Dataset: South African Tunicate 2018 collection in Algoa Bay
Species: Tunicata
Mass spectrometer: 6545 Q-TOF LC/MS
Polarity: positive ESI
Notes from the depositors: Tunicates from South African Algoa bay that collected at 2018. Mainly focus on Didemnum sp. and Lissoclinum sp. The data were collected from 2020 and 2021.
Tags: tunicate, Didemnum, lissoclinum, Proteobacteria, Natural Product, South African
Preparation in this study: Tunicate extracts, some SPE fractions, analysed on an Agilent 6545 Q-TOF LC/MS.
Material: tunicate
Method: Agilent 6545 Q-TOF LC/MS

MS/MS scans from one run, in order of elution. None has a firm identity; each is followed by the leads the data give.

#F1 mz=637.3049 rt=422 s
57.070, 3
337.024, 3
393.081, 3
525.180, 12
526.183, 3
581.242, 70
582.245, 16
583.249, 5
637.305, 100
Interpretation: Tentative composition C23H46N6NaO13+. A better scan would help confirm this.

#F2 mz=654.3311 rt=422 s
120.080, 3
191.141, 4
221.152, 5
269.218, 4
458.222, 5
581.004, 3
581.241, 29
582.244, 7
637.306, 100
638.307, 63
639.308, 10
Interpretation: Tentative composition C33H54NO8P2+. A better scan would help confirm this.
Chance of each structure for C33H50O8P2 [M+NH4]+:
26% CC(C)(C)c1ccc(OP2(=O)OCC3(CO2)COP(=O)(Oc2ccc(C(C)(C)C)cc2C(C)(C)C)OC3)c(C(C)(C)C)c1
74% something else
Peak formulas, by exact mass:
458.222: C22H38NO5P2+
581.241: C29H43O8P2+
637.306: C33H51O8P2+

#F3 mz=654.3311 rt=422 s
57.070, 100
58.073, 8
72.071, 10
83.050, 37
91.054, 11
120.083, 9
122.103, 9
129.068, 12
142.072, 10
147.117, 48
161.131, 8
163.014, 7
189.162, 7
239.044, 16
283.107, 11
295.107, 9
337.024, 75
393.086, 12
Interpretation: C33H54NO8P2+; most likely C33H50O8P2 as [M+NH4]+. No structure assigned.
Chance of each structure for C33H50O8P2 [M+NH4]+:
41% CC(C)(C)c1ccc(OP2(=O)OCC3(CO2)COP(=O)(Oc2ccc(C(C)(C)C)cc2C(C)(C)C)OC3)c(C(C)(C)C)c1
59% something else
Peak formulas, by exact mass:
57.070: C4H9+
83.050: C5H7O+
91.054: C7H7+
147.117: C11H15+
239.044: C4H17O7P2+
295.107: C8H25O7P2+
337.024: C11H15O8P2+
393.086: C15H23O8P2+

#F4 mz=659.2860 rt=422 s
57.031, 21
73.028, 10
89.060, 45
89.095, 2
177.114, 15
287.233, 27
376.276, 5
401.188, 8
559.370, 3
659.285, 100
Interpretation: C33H50NaO8P2+; most likely C33H50O8P2 as [M+Na]+. No structure assigned. This ion alone may not settle the call.
Peak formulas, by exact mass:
73.028: C3H5O2+
376.276: C27H36O+•
401.188: C23H30O4P+
659.285: C33H50NaO8P2+ (precursor)

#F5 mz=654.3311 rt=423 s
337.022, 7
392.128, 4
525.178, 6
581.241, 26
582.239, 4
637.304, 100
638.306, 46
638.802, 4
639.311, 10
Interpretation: Tentative composition C33H54NO8P2+. A better scan would help confirm this.
Chance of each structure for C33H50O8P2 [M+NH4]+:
26% CC(C)(C)c1ccc(OP2(=O)OCC3(CO2)COP(=O)(Oc2ccc(C(C)(C)C)cc2C(C)(C)C)OC3)c(C(C)(C)C)c1
74% something else
Peak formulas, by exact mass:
525.178: C25H35O8P2+
581.241: C29H43O8P2+
582.239: C28H42NO8P2+
637.304: C33H51O8P2+

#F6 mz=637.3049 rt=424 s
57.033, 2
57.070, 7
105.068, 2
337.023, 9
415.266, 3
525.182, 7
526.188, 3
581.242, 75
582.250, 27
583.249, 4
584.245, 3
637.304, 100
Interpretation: Tentative composition C23H46N6NaO13+. A better scan would help confirm this.

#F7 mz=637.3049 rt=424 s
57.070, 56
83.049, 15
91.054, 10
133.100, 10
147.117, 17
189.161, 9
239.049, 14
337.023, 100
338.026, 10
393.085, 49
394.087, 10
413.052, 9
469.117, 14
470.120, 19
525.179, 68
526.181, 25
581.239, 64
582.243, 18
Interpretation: Tentative composition C33H51O8P2+.
Peak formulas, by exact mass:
57.070: C4H9+
83.049: C5H7O+
91.054: C7H7+
133.100: C10H13+
147.117: C11H15+
337.023: C11H15O8P2+
393.085: C15H23O8P2+
469.117: C21H27O8P2+
525.179: C25H35O8P2+
581.239: C29H43O8P2+

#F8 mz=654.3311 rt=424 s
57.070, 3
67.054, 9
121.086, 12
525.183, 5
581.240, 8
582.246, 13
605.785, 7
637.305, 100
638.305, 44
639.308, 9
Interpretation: Tentative composition C33H54NO8P2+. This spectrum alone may not be enough to confirm it.
Chance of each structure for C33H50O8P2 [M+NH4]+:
30% CC(C)(C)c1ccc(OP2(=O)OCC3(CO2)COP(=O)(Oc2ccc(C(C)(C)C)cc2C(C)(C)C)OC3)c(C(C)(C)C)c1
70% something else
Peak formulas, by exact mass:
67.054: C5H7+
121.086: C5H13O3+
581.240: C29H43O8P2+
637.305: C33H51O8P2+

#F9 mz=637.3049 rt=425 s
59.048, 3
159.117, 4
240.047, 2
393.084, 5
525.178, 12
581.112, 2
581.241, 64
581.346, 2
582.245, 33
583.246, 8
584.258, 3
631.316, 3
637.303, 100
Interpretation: Tentative composition C23H46N6NaO13+. A better scan would help confirm this.
Peak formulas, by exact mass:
59.048: C3H7O+
159.117: C12H15+
525.178: C15H30N6NaO13+
581.241: C19H38N6NaO13+
637.303: C23H46N6NaO13+ (precursor)

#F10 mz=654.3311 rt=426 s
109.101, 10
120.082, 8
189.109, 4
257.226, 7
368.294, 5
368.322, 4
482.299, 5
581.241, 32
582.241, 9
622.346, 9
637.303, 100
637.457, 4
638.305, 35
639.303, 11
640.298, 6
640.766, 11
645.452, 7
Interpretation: Tentatively CC(C)(C)c1ccc(OP2(=O)OCC3(CO2)COP(=O)(Oc2ccc(C(C)(C)C)cc2C(C)(C)C)OC3)c(C(C)(C)C)c1 (C33H50O8P2, [M+NH4]+). A better scan would help confirm this.
Chance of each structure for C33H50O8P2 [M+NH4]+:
66% CC(C)(C)c1ccc(OP2(=O)OCC3(CO2)COP(=O)(Oc2ccc(C(C)(C)C)cc2C(C)(C)C)OC3)c(C(C)(C)C)c1
34% something else
Peak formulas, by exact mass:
109.101: C8H13+
257.226: C19H29+
581.241: C29H43O8P2+
582.241: C28H42NO8P2+
637.303: C33H51O8P2+

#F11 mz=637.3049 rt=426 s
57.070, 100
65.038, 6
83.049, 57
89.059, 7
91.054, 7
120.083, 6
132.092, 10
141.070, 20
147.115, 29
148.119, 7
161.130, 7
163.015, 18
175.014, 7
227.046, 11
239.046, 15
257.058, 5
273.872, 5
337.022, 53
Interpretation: Tentatively Neomycin, NCC1OC(OC2C(CO)OC(OC3C(O)C(N)CC(N)C3OC3OC(CN)C(O)C(O)C3N)C2O)C(N)C(O)C1O or a related isomer (C23H46N6O13, [M+Na]+). A better scan would help confirm this.
Chance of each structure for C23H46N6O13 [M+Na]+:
51% Neomycin, NCC1OC(OC2C(CO)OC(OC3C(O)C(N)CC(N)C3OC3OC(CN)C(O)C(O)C3N)C2O)C(N)C(O)C1O
4% NCC1OC(OC2C(CO)OC(OC3C(O)C(N)CC(N)C3OC3OC(CN)C(O)C(O)C3N)C2O)C(N)(O)CC1O
45% something else
Peak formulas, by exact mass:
57.070: C4H9+
65.038: C5H5+
83.049: C5H7O+
91.054: C7H7+
141.070: C11H9+

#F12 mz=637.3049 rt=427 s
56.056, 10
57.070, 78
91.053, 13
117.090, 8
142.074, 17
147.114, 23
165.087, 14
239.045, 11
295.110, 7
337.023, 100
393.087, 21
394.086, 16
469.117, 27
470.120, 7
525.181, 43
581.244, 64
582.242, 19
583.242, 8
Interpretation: Tentatively CC(C)(C)c1ccc(OP2(=O)OCC3(CO2)COP(=O)(Oc2ccc(C(C)(C)C)cc2C(C)(C)C)OC3)c(C(C)(C)C)c1 (C33H50O8P2, [M+H]+).
Chance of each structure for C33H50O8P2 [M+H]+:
61% CC(C)(C)c1ccc(OP2(=O)OCC3(CO2)COP(=O)(Oc2ccc(C(C)(C)C)cc2C(C)(C)C)OC3)c(C(C)(C)C)c1
39% something else
Peak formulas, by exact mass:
57.070: C4H9+
91.053: C7H7+
117.090: C6H13O2+
337.023: C11H15O8P2+
393.087: C15H23O8P2+
469.117: C21H27O8P2+
525.181: C25H35O8P2+
581.244: C29H43O8P2+

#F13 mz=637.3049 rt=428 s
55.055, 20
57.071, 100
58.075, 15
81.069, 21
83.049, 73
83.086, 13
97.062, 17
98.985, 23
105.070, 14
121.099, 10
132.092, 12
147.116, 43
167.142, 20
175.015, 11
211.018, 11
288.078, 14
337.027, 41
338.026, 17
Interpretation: Tentatively Neomycin, NCC1OC(OC2C(CO)OC(OC3C(O)C(N)CC(N)C3OC3OC(CN)C(O)C(O)C3N)C2O)C(N)C(O)C1O or a related isomer (C23H46N6O13, [M+Na]+). Class: Organooxygen compounds.
Chance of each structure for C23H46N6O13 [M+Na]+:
56% Neomycin, NCC1OC(OC2C(CO)OC(OC3C(O)C(N)CC(N)C3OC3OC(CN)C(O)C(O)C3N)C2O)C(N)C(O)C1O
44% something else
Peak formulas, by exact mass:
55.055: C4H7+
57.071: C4H9+
81.069: C6H9+
83.049: C5H7O+
83.086: C6H11+
97.062: C4H10NaO+
105.070: C8H9+

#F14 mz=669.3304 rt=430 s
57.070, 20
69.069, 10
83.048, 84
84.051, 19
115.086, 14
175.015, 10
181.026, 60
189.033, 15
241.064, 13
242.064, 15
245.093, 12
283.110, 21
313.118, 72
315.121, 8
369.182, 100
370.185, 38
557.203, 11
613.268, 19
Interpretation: C34H55O9P2+; most likely C34H54O9P2 as [M+H]+. No structure assigned. A better scan would help confirm this.
Chance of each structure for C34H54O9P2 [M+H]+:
15% COP(=O)(OCC1(CO)COP(=O)(Oc2ccc(C(C)(C)C)cc2C(C)(C)C)OC1)Oc1ccc(C(C)(C)C)cc1C(C)(C)C (in silico)
85% something else
Peak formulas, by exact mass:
57.070: C4H9+
69.069: C5H9+
83.048: C5H7O+
175.015: C6H8O4P+
181.026: C5H10O5P+
245.093: C11H18O4P+
283.110: C14H20O4P+
313.118: C15H22O5P+
369.182: C19H30O5P+
613.268: C30H47O9P2+

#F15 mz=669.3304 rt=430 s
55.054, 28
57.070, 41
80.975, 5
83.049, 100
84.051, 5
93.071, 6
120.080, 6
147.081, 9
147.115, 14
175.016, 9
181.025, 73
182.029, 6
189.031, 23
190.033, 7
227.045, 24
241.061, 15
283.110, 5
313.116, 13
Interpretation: Tentative composition C34H55O9P2+.
Peak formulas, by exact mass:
55.054: C4H7+
57.070: C4H9+
83.049: C5H7O+
147.081: C10H11O+
175.016: C6H8O4P+
181.025: C5H10O5P+
189.031: C7H10O4P+
227.045: C10H12O4P+
283.110: C14H20O4P+

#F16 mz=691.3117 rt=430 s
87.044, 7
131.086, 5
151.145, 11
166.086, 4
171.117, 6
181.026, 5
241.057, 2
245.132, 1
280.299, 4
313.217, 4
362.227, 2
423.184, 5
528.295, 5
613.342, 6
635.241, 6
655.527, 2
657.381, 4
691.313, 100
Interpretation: C34H54NaO9P2+; most likely C34H54O9P2 as [M+Na]+. No structure assigned. This ion alone may not settle the call.
Peak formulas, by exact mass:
87.044: C4H7O2+
131.086: C10H11+
171.117: C13H15+
245.132: C19H17+
691.313: C34H54NaO9P2+ (precursor)

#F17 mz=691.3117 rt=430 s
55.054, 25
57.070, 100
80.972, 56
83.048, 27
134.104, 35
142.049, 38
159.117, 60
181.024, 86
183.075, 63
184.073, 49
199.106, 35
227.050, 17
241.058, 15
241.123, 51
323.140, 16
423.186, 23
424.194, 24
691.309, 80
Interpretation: Small ions: 159.117 C12H15+, 142.049 C6H8NO3+, 57.070 C4H9+, 55.054 C4H7+.

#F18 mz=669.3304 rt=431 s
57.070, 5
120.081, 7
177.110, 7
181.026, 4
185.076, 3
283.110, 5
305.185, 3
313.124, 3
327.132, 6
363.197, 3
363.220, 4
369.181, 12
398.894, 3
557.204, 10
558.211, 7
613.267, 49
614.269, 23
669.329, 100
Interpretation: Mass differences fit C4H8 to 613.267. Small ions: 120.081 C8H10N+, 57.070 C4H9+.

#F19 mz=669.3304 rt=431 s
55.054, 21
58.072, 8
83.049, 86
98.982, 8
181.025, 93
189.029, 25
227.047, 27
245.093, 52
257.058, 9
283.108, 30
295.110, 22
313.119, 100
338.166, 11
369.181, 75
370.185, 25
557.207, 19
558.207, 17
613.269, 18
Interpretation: C34H55O9P2+; most likely C34H54O9P2 as [M+H]+. No structure assigned. A better scan would help confirm this.
Chance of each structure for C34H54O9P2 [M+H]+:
15% COP(=O)(OCC1(CO)COP(=O)(Oc2ccc(C(C)(C)C)cc2C(C)(C)C)OC1)Oc1ccc(C(C)(C)C)cc1C(C)(C)C (in silico)
85% something else
Peak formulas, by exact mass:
55.054: C4H7+
83.049: C5H7O+
181.025: C5H10O5P+
227.047: C10H12O4P+
245.093: C11H18O4P+
257.058: C11H14O5P+
283.108: C14H20O4P+
295.110: C15H20O4P+
313.119: C15H22O5P+
369.181: C19H30O5P+
557.207: C26H39O9P2+
613.269: C30H47O9P2+

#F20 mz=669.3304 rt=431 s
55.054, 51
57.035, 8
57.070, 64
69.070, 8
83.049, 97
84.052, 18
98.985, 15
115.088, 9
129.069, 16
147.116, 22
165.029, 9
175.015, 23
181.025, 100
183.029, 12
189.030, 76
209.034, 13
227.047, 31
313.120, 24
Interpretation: C34H55O9P2+; most likely C34H54O9P2 as [M+H]+. No structure assigned. A better scan would help confirm this.
Chance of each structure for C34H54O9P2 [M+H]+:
15% COP(=O)(OCC1(CO)COP(=O)(Oc2ccc(C(C)(C)C)cc2C(C)(C)C)OC1)Oc1ccc(C(C)(C)C)cc1C(C)(C)C (in silico)
85% something else
Peak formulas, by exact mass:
55.054: C4H7+
57.070: C4H9+
69.070: C5H9+
83.049: C5H7O+
98.985: H4O4P+
129.069: C10H9+
175.015: C6H8O4P+
181.025: C5H10O5P+
189.030: C7H10O4P+
209.034: C3H15O6P2+
227.047: C10H12O4P+
313.120: C15H22O5P+

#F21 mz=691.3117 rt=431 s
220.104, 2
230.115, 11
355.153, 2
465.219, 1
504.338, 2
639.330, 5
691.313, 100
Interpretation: C34H54NaO9P2+; most likely C34H54O9P2 as [M+Na]+. No structure assigned. This ion alone may not settle the call.
Peak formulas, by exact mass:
355.153: C21H23O5+
465.219: C21H39O7P2+
504.338: C30H49O4P+•
691.313: C34H54NaO9P2+ (precursor)

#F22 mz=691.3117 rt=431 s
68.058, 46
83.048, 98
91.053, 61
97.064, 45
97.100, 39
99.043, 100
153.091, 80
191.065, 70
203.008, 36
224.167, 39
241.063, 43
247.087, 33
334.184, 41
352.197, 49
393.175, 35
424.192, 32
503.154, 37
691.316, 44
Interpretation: C34H54NaO9P2+; most likely C34H54O9P2 as [M+Na]+. No structure assigned. This ion alone may not settle the call.
Peak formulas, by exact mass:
91.053: C7H7+
97.064: C6H9O+
99.043: C5H7O2+
153.091: C9H13O2+
203.008: C5H9NaO5P+
393.175: C21H31O3P2+
691.316: C34H54NaO9P2+ (precursor)

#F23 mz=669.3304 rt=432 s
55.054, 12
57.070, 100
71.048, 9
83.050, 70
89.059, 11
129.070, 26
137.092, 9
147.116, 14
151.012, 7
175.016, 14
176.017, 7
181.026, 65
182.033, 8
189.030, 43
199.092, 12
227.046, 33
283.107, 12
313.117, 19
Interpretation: Tentative composition C34H55O9P2+. A better scan would help confirm this.
Peak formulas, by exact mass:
55.054: C4H7+
57.070: C4H9+
83.050: C5H7O+
129.070: C10H9+
147.116: C11H15+
175.016: C6H8O4P+
181.026: C5H10O5P+
227.046: C10H12O4P+

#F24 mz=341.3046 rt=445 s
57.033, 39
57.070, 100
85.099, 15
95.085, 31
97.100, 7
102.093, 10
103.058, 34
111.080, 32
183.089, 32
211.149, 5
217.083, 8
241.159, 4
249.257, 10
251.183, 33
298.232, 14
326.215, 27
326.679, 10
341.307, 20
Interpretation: Ion formula C21H41O3+; adduct and structure open.
Peak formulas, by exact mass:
57.033: C3H5O+
57.070: C4H9+
95.085: C7H11+
97.100: C7H13+
111.080: C7H11O+
249.257: C18H33+
341.307: C21H41O3+ (precursor)

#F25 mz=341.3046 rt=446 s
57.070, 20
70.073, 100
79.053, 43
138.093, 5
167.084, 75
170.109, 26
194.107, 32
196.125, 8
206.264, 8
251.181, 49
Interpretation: Ion formula C21H41O3+; adduct and structure open. A better scan would help confirm this. Much of the strong signal is not assigned to this ion.
